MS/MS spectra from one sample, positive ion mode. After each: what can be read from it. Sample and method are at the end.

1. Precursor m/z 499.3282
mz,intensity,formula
499.3275,100,C28H43N4O4+ precursor
112.1123,77,C7H14N+
206.1176,60,C12H16NO2+
129.1388,54,C7H17N2+
277.1912,26,C16H25N2O2+
84.0813,26,C5H10N+
70.0659,15,C4H8N+
86.0970,14,C5H12N+
72.0814,10,C4H10N+
351.2758,9,C19H35N4O2+
58.0660,8,C3H8N+
425.2419,7,
205.1335,6,C12H17N2O+
220.1332,6,C13H18NO2+
116.0711,6,C5H10NO2+
107.0495,6,C7H7O+
130.0861,5,C6H12NO2+
482.3009,5,C28H40N3O4+ loss of NH3
431.9875,4,
286.2771,4,
129.1025,3,C6H13N2O+
77.9884,3,
69.0710,3,
-> [M+H]+ of C28H42N4O4; a weak lead is O=C(CCc1ccccc1O)NCCCNCCCCNCCCNC(=O)CCc1ccccc1O or something close to it. Likely class: Phenols. Estimated probability 0.51. It comes off at 2.4 min.
Possible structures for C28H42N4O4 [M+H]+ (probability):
O=C(CCc1ccccc1O)NCCCNCCCCNCCCNC(=O)CCc1ccccc1O: 17%
NCCCNCCCCN(CCCNC(=O)CCc1ccc(O)cc1)C(=O)CCc1ccc(O)cc1 (in silico): 7%
O=C(CCc1ccc(O)cc1)NCCCNCCCCNCCCNC(=O)CCc1ccc(O)cc1: 4%
not listed: 72%

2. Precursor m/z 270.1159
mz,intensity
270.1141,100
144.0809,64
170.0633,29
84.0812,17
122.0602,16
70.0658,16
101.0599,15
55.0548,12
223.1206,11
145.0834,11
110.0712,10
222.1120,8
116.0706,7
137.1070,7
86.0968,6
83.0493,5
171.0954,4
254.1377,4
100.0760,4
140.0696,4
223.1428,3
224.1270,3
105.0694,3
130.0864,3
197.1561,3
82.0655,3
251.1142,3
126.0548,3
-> Ranked ion formulas (unconfirmed): C13H20NO3S+ (74% of fragment height). Top candidate: [M+H]+ of C13H19NO3S. Assuming C13H20NO3S+: fragment formulas: 222.1120 C12H16NO3+, 170.0633 C8H12NOS+, 144.0809 C10H10N+, 130.0864 C6H12NO2+, 126.0548 C6H8NO2+, 122.0602 C7H8NO+, 116.0706 C5H10NO2+, 105.0694 C8H9+, 101.0599 C5H9O2+, 100.0760 C5H10NO+, 86.0968 C5H12N+, 84.0812 C5H10N+, 83.0493 C5H7O+, 82.0655 C5H8N+, 70.0658 C4H8N+, 55.0548 C4H7+. Neutral losses: CH4S to 222.1120. It comes off at 2.4 min.

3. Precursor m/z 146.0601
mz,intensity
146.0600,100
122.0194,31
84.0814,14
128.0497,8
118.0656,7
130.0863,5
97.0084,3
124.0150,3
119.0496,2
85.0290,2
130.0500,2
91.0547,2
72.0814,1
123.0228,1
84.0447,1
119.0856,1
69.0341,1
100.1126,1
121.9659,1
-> The ion is C9H8NO+. This scan alone may not settle the call. It comes off at 2.4 min.

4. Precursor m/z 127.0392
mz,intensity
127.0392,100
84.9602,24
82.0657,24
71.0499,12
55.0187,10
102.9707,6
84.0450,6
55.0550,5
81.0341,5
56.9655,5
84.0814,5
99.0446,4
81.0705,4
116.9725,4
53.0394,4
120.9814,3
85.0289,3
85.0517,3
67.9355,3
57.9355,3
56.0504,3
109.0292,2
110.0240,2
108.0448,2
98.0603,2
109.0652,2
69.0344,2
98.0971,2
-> Neutral losses: CO to 99.0446, C2H2O to 85.0289, CH2O2 to 81.0341, C2H2O3 to 53.0394. Fragments with one fitting formula: 109.0292 C6H5O2+, 99.0446 C5H7O2+, 85.0289 C4H5O2+, 81.0341 C5H5O+, 71.0499 C4H7O+. It comes off at 2.5 min.

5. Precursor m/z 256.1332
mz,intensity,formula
256.1330,100,C16H18NO2+ precursor
156.0808,69,C11H10N+
101.0601,24,C5H9O2+
55.0551,15,C4H7+
84.0814,14,C5H10N+
112.0759,11,C6H10NO+
140.0701,10,C7H10NO2+
83.0497,9,C5H7O+
133.0318,8,
70.0657,6,C4H8N+
116.0708,5,C5H10NO2+
110.0715,5,
130.0868,4,C6H12NO2+
86.0968,4,C5H12N+
72.0813,4,C4H10N+
157.0844,3,
192.1019,3,
239.1504,2,
238.1082,2,
-> C16H18NO2+; most likely C16H18NO2 as [M]+. No structure assigned. Likely class: Pyridines and derivatives. Estimated probability 0.90. It comes off at 2.5 min.
Possible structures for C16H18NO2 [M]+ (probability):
O=C(O)CCCC[n+]1ccc(-c2ccccc2)cc1 (in silico): 18%
O=C(O)CCCC[n+]1cccc(-c2ccccc2)c1 (in silico): 3%
not listed: 79%

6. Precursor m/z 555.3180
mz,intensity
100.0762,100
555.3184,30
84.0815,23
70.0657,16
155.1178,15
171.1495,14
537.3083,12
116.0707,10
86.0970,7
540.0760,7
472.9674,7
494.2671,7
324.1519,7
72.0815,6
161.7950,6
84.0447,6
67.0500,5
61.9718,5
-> Ranked ion formulas (unconfirmed): C30H43N4O6+ (75% of fragment height); C33H44N2NaO4+ (75% of fragment height). Neutral losses: H2O to 537.3083. Fragments with one fitting formula: 171.1495 C9H19N2O+, 116.0707 C5H10NO2+, 100.0762 C5H10NO+, 86.0970 C5H12N+, 84.0815 C5H10N+, 84.0447 C4H6NO+, 72.0815 C4H10N+, 70.0657 C4H8N+. It comes off at 2.5 min.

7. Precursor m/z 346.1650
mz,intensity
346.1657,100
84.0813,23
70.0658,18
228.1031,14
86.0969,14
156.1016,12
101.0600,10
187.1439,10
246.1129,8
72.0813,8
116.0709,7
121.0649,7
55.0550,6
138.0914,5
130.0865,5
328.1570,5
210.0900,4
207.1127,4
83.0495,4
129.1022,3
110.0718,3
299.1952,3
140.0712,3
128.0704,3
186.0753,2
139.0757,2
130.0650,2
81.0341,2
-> Fragments with one fitting formula: 140.0712 C7H10NO2+, 138.0914 C8H12NO+, 130.0865 C6H12NO2+, 130.0650 C9H8N+, 129.1022 C6H13N2O+, 121.0649 C8H9O+, 116.0709 C5H10NO2+, 101.0600 C5H9O2+, 86.0969 C5H12N+, 84.0813 C5H10N+, 83.0495 C5H7O+, 81.0341 C5H5O+, 72.0813 C4H10N+, 70.0658 C4H8N+. It comes off at 2.5 min.

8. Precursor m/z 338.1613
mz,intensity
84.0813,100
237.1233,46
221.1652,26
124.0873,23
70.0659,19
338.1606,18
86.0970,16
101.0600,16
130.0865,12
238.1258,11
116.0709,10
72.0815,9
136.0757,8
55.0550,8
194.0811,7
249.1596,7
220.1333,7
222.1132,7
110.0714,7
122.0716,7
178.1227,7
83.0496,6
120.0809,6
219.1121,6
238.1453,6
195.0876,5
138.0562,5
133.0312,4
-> Ranked ion formulas (unconfirmed): C18H20N5O2+ (78% of fragment height). Fragments with one fitting formula: 136.0757 C8H10NO+, 130.0865 C6H12NO2+, 124.0873 C6H10N3+, 122.0716 C6H8N3+, 120.0809 C8H10N+, 116.0709 C5H10NO2+, 110.0714 C5H8N3+, 101.0600 C5H9O2+, 86.0970 C5H12N+, 84.0813 C5H10N+, 83.0496 C5H7O+, 72.0815 C4H10N+, 70.0659 C4H8N+. It comes off at 2.5 min.

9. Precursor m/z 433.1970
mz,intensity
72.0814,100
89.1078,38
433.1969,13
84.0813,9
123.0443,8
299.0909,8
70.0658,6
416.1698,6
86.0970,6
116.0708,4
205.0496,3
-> Ranked ion formulas (unconfirmed): C22H29N2O7+ (85% of fragment height). Top candidate: [M+H]+ of C22H28N2O7. Assuming C22H29N2O7+: fragment formulas: 416.1698 C22H26NO7+, 299.0909 C17H15O5+, 123.0443 C7H7O2+, 89.1078 C4H13N2+, 86.0970 C5H12N+, 84.0813 C5H10N+, 72.0814 C4H10N+, 70.0658 C4H8N+. It comes off at 2.5 min.

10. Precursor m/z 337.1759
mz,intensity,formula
337.1753,100,C17H25N2O5+ precursor
84.0814,60,C5H10N+
221.1646,40,C13H21N2O+
237.1232,38,C12H17N2O3+
72.0815,30,C4H10N+
207.0656,27,C11H11O4+
70.0659,19,C4H8N+
86.0969,18,C5H12N+
120.0809,18,C8H10N+
194.0812,18,C10H12NO3+
143.1178,14,C7H15N2O+
166.0862,10,C9H12NO2+
116.0708,10,C5H10NO2+
101.0601,9,C5H9O2+
130.0865,8,C6H12NO2+
129.1025,8,C6H13N2O+
175.0382,8,
222.0753,8,
171.1127,8,C8H15N2O2+
178.1226,8,C11H16NO+
142.0862,8,C7H12NO2+
110.0717,7,
124.0864,7,
122.0717,6,
55.0550,6,C4H7+
319.1648,6,C17H23N2O4+ loss of H2O
191.1180,6,C11H15N2O+
249.1587,5,
-> C17H25N2O5+; most likely C17H24N2O5 as [M+H]+. No structure assigned. This scan alone may not settle the call. Estimated probability 0.77. It comes off at 2.5 min.
Possible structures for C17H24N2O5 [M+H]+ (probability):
CC(C)CC(NC(=O)C(Cc1ccccc1)NCC(=O)O)C(=O)O: 35%
CC(C)CC(NC(=O)CNC(Cc1ccccc1)C(=O)O)C(=O)O (in silico): 3%
not listed: 62%

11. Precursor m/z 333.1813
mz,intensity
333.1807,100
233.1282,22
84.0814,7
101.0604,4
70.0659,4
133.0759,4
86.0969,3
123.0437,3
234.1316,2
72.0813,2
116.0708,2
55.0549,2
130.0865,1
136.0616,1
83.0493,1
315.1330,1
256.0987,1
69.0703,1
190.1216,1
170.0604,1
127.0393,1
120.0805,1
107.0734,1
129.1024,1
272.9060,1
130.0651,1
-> Ranked ion formulas (unconfirmed): C18H25N2O4+ (82% of fragment height). Fragments with one fitting formula: 133.0759 C8H9N2+, 130.0865 C6H12NO2+, 116.0708 C5H10NO2+, 101.0604 C5H9O2+, 86.0969 C5H12N+, 84.0814 C5H10N+, 83.0493 C5H7O+, 72.0813 C4H10N+, 70.0659 C4H8N+, 55.0549 C4H7+. It comes off at 2.5 min.

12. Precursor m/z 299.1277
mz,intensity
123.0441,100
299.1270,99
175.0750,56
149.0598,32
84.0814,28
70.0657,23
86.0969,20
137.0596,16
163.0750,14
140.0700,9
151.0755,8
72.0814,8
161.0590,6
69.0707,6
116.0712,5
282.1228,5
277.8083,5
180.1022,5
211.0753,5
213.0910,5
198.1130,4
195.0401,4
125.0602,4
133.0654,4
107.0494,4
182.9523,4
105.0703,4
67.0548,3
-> Fragments with one fitting formula: 123.0441 C7H7O2+, 116.0712 C5H10NO2+, 86.0969 C5H12N+, 84.0814 C5H10N+, 72.0814 C4H10N+, 70.0657 C4H8N+, 69.0707 C5H9+. It comes off at 2.5 min.

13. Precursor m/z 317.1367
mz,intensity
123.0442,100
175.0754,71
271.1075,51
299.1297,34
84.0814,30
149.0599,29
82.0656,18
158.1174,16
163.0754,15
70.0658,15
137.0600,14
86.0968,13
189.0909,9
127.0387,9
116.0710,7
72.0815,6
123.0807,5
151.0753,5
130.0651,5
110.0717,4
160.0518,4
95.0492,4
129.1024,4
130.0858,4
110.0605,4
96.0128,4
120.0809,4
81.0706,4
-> Ranked ion formulas (unconfirmed): C12H22N4O4P+ (93% of fragment height). Top candidate: [M+H]+ of C12H21N4O4P. Assuming C12H22N4O4P+: main product ions: 130.0651 C9H8N+, 129.1024 C6H13N2O+, 123.0807 C8H11O+, 110.0717 C5H8N3+, 86.0968 C5H12N+, 84.0814 C5H10N+, 82.0656 C5H8N+, 72.0815 C4H10N+, 70.0658 C4H8N+. It comes off at 2.5 min.

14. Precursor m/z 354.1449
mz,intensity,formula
150.0550,100,C8H8NO2+
152.0705,77,C8H10NO2+
130.0653,75,C9H8N+
281.1287,58,C17H17N2O2+ loss of C2H3NO2
225.0868,53,C10H13N2O4+
84.0813,49,C5H10N+
163.0863,46,C9H11N2O+
292.1445,35,C18H18N3O+ loss of CH2O3
70.0658,35,C4H8N+
275.1183,33,C18H15N2O+ loss of CH5NO3
86.0971,29,C5H12N+
354.1411,27,
293.1282,26,C18H17N2O2+ loss of CH3NO2
310.1565,24,C18H20N3O2+ loss of CO2
267.1132,21,C16H15N2O2+ loss of C3H5NO2
181.0974,20,C9H13N2O2+
207.0767,17,C10H11N2O3+
249.1025,17,C16H13N2O+
116.0708,16,C5H10NO2+
159.0911,13,C10H11N2+
136.0756,11,C8H10NO+
263.1182,11,C17H15N2O+ loss of C2H5NO3
72.0813,11,C4H10N+
134.0601,10,C8H8NO+
120.0811,9,C8H10N+
130.0863,9,C6H12NO2+
180.1030,8,C10H14NO2+
55.0550,8,C4H7+
-> [M+H]+ of C19H19N3O4; best candidate, uncertain: Cc1ncc(CO)c(C2NC(C(=O)O)Cc3c2[nH]c2ccccc32)c1O. Estimated probability 0.52. It comes off at 2.5 min.
Possible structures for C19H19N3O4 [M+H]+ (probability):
Cc1ncc(CO)c(C2NC(C(=O)O)Cc3c2[nH]c2ccccc32)c1O: 52%
not listed: 48%

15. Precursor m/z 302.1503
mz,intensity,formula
159.0916,100,C10H11N2+
70.0658,55,C4H8N+
285.1231,50,C16H17N2O3+ loss of NH3
116.0708,33,C5H10NO2+
84.0814,32,C5H10N+
114.0552,23,C5H8NO2+
132.0808,22,C9H10N+
170.0599,21,C11H8NO+
130.0656,15,C9H8N+
86.0971,15,C5H12N+
302.1491,15,C16H20N3O3+ precursor
144.0805,15,C10H10N+
120.0809,14,C8H10N+
167.0340,12,
283.1074,12,
142.0863,9,C7H12NO2+
238.1068,9,
110.0718,8,C5H8N3+
188.0706,7,C11H10NO2+
72.0814,7,C4H10N+
171.0759,7,C7H11N2O3+
202.0863,6,C12H12NO2+
144.1382,6,
172.0754,6,C11H10NO+
177.1027,5,C10H13N2O+
142.1227,5,C8H16NO+
284.1124,5,
125.0714,5,C6H9N2O+
-> Likely trp-pro, NC(Cc1c[nH]c2ccccc12)C(=O)N1CCCC1C(=O)O or a close isomer (C16H19N3O3, [M+H]+). Likely class: Carboxylic acids and derivatives. Estimated probability 0.89. It comes off at 2.5 min.
Possible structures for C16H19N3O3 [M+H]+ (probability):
trp-pro, NC(Cc1c[nH]c2ccccc12)C(=O)N1CCCC1C(=O)O: 89%
not listed: 11%

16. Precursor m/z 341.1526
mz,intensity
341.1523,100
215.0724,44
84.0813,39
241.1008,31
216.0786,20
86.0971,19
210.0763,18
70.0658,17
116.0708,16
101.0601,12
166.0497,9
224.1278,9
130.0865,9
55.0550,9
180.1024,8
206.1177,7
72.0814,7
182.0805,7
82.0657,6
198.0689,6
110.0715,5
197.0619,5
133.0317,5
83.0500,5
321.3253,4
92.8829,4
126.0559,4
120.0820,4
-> Fragments with one fitting formula: 130.0865 C6H12NO2+, 116.0708 C5H10NO2+, 110.0715 C5H8N3+, 101.0601 C5H9O2+, 86.0971 C5H12N+, 84.0813 C5H10N+, 82.0657 C5H8N+, 72.0814 C4H10N+, 70.0658 C4H8N+, 55.0550 C4H7+. It comes off at 2.5 min.

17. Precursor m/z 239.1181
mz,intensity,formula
144.0808,100,C10H10N+ loss of C5H5NO
175.1229,24,
221.1281,23,
239.1172,23,C15H15N2O+ precursor
84.0814,16,C5H10N+
203.1180,16,
193.1338,9,
70.0659,8,C4H8N+
220.1336,6,
221.1076,5,C15H13N2+ loss of H2O
194.1174,4,
150.0916,4,
148.1120,3,
-> Ion formula probably C15H15N2O+. The call may need more than this one scan. Estimated probability 0.68. It comes off at 2.5 min.

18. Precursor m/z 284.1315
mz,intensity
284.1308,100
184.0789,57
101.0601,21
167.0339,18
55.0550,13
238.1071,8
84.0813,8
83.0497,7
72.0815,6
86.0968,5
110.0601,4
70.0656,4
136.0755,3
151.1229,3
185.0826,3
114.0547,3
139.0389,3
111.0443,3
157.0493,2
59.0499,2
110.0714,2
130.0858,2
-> Fragments with one fitting formula: 110.0601 C6H8NO+, 101.0601 C5H9O2+, 86.0968 C5H12N+, 84.0813 C5H10N+, 83.0497 C5H7O+, 72.0815 C4H10N+, 70.0656 C4H8N+. It comes off at 2.5 min.

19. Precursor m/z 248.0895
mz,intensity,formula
248.0889,100,C11H15NNaO4+ precursor
238.0382,30,
84.0814,29,C5H10N+
84.9601,15,
70.0658,9,C4H8N+
86.0969,8,C5H12N+
220.0277,7,
55.0548,7,C4H7+
72.0814,6,C4H10N+
149.0599,6,C9H9O2+ loss of C2H6NNaO2
202.0857,5,
128.0705,5,C6H10NO2+
102.9708,5,
102.0559,5,C4H8NO2+
155.1192,5,
148.1122,4,
147.0923,4,
-> C11H15NNaO4+; most likely C11H15NO4 as [M+Na]+. No structure assigned. This scan alone may not settle the call. Estimated probability 0.76. It comes off at 2.5 min.
Possible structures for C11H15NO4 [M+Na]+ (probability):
Etilevodopa, CCOC(=O)C(N)Cc1ccc(O)c(O)c1: 24%
COC(=O)C1=C(C)NC(C)=C(C(=O)OC)C1: 3%
not listed: 73%

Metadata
Organism or sample type: Rattus norvegicus
Instrument: Q Exactive
Preparation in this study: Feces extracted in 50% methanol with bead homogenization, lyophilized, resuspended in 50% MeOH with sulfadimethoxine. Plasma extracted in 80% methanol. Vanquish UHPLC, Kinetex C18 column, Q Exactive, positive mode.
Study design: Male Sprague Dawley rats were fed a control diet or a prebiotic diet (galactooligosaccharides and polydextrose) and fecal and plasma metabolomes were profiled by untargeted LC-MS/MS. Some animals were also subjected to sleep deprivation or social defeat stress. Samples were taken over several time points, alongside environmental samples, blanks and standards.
Strain: Sprague Dawley
Material: feces
Latitude and longitude as deposited: 42.06 N, 87.67 W
Method: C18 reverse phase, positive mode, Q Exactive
Treatment: control diet
Time: time point 1
Extract: methanol-water methanol-water (1:1)
Title: ONR Primary - Stool and Plasma
